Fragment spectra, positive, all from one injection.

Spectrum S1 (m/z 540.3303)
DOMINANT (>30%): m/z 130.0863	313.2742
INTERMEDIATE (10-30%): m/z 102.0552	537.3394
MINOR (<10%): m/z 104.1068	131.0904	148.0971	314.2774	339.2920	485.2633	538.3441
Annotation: Ranked ion formulas (unconfirmed): C25H51NO9P+ (66% of fragment height). The first would be C25H50NO9P as [M+H]+. Under C25H51NO9P+: peaks explained: 313.2742 C19H37O3+, 148.0971 C6H14NO3+, 130.0863 C6H12NO2+, 102.0552 C4H8NO2+. RT = 7.3 min

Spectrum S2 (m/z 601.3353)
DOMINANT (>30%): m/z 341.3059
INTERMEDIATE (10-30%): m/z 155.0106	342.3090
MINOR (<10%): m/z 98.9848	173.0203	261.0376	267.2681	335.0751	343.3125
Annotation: Probably LPI 18:0, C27H53O12P, as [M+H]+. (p = 0.78). RT = 7.4 min.
Annotated peaks: 341.3059 C21H41O3+; 155.0106 C3H8O5P+

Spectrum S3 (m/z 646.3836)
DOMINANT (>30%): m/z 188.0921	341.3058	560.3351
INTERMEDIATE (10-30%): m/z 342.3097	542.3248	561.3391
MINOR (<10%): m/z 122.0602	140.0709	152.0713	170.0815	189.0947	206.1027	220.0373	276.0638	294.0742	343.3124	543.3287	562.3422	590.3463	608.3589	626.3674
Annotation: Fragments with one fitting formula: 170.0815 C8H12NO3+, 152.0713 C8H10NO2+, 140.0709 C7H10NO2+, 122.0602 C7H8NO+. RT = 7.4 min

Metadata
Source given for the study: food metagenome
MS platform: maXis
Preparation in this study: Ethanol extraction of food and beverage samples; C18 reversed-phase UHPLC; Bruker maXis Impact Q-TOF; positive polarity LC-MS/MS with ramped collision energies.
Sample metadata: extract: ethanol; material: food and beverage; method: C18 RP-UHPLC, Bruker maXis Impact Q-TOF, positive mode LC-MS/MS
Data set: Global Foodomics dataset 3500
Keywords: food
